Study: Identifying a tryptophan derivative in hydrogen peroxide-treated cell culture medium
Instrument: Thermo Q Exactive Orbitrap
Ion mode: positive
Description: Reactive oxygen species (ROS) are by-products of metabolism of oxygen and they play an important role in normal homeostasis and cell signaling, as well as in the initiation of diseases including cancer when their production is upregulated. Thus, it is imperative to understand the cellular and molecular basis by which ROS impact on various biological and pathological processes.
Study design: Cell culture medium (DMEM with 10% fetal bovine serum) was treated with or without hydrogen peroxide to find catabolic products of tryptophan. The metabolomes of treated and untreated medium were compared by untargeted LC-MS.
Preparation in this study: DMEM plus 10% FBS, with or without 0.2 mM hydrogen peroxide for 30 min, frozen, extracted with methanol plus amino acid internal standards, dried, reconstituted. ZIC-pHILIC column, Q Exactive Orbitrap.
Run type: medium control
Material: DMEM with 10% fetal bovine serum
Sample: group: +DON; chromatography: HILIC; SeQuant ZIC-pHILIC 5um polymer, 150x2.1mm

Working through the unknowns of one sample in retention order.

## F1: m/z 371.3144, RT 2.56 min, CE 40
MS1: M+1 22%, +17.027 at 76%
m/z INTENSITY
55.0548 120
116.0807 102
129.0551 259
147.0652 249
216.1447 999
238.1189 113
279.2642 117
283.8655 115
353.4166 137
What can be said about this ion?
Composition C22H43O4+; not identified further. This scan alone may not settle the call. Some main peaks are unassigned, so the spectrum may be mixed.

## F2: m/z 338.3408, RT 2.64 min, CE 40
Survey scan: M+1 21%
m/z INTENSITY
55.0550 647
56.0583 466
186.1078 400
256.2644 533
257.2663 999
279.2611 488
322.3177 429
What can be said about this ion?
Tentative composition C22H44NO+. This scan alone may not settle the call. Some main peaks are unassigned, so the spectrum may be mixed.

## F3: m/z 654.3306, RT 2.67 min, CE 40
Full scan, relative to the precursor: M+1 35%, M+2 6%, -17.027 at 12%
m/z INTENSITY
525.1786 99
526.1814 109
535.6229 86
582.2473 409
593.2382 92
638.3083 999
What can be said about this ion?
Tentative composition C33H54NO8P2+. This scan alone may not settle the call.

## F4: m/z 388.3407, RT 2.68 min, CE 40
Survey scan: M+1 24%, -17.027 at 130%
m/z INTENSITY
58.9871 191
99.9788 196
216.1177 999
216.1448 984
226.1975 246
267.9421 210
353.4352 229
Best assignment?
Tentative composition C22H46NO4+. Another ion of the same compound would help confirm this. Some main peaks are unassigned, so the spectrum may be mixed.

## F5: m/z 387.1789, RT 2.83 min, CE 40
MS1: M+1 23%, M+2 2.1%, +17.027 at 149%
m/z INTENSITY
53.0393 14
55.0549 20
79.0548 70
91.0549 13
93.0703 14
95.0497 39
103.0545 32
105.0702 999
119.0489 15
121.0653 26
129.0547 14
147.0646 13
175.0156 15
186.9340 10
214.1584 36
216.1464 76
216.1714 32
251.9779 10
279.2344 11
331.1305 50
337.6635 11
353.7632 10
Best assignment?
Ion C22H27O6+, likely [M+H]+ of C22H26O6; structure open.
Possible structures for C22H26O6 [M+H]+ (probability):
Cc1ccc(C2OC3COC(c4ccc(C)cc4)OC3C(C(O)CO)O2)cc1 (51%)
Cc1ccc(C2OCC(C3OC(c4ccc(C)cc4)OC3C(O)CO)O2)cc1 (5%)
Cc1ccc(C2OCC(C(O)C(O)C3COC(c4ccc(C)cc4)O3)O2)cc1 (4%)
none of these (40%)

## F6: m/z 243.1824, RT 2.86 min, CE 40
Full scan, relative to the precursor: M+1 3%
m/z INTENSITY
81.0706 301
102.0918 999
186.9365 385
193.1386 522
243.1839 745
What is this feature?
Reads as multiply charged ion. Another ion of the same compound would help confirm this.

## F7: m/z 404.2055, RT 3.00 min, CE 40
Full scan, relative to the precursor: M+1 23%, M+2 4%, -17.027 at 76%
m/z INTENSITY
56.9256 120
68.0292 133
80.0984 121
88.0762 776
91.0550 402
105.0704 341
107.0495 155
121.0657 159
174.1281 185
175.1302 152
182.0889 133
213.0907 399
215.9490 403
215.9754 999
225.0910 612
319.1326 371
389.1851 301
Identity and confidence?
Composition C22H30NO6+; not identified further. Another ion of the same compound would help confirm this.

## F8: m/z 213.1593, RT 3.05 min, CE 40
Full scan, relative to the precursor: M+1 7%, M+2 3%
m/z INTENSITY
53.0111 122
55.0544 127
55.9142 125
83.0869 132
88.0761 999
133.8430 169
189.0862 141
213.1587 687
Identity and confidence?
Tentative formulas, best first: C11H21N2O2+, score 0.30.

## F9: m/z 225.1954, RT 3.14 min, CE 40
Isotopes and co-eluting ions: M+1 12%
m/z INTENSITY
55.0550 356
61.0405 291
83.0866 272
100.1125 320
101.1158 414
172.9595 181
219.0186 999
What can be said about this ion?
Composition C13H25N2O+; not identified further. Some main peaks are unassigned, so the spectrum may be mixed.

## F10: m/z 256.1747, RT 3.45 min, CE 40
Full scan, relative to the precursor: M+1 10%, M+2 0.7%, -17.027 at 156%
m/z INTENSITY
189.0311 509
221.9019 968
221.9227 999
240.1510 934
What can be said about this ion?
Composition C10H26NO6+; not identified further. Another ion of the same compound would help confirm this. Some main peaks are unassigned, so the spectrum may be mixed.

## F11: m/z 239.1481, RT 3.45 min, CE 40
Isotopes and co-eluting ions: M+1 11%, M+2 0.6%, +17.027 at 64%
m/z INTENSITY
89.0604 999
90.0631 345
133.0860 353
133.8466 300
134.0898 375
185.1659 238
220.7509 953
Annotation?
Tentative composition C10H23O6+. Some main peaks are unassigned, so the spectrum may be mixed.

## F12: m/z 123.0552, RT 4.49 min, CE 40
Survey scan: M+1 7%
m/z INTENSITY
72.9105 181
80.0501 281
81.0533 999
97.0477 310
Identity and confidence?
Mass differences fit HNCO to 80.0501. Tentative composition C6H7N2O+. Some main peaks are unassigned, so the spectrum may be mixed.

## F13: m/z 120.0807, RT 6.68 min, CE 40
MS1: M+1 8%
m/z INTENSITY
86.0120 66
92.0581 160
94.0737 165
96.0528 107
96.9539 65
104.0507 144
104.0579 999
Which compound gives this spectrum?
Composition C8H10N+; not identified further. Possibly formed in the source. Some main peaks are unassigned, so the spectrum may be mixed.

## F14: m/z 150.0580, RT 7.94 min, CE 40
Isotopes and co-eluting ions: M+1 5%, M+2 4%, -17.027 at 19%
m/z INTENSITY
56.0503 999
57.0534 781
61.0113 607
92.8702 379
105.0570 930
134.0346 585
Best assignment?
Tentatively Methionine, CSCCC(N)C(=O)O (C5H11NO2S, [M+H]+). Some main peaks are unassigned, so the spectrum may be mixed.

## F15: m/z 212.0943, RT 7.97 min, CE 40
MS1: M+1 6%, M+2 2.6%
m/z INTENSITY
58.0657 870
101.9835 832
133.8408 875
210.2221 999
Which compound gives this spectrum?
Tentative composition C7H18NO4S+. This scan alone may not settle the call. Some main peaks are unassigned, so the spectrum may be mixed.

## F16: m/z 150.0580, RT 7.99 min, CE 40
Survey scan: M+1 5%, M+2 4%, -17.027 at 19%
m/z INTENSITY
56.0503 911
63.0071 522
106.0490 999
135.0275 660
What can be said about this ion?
Composition C5H12NO2S+; not identified further. Some main peaks are unassigned, so the spectrum may be mixed.
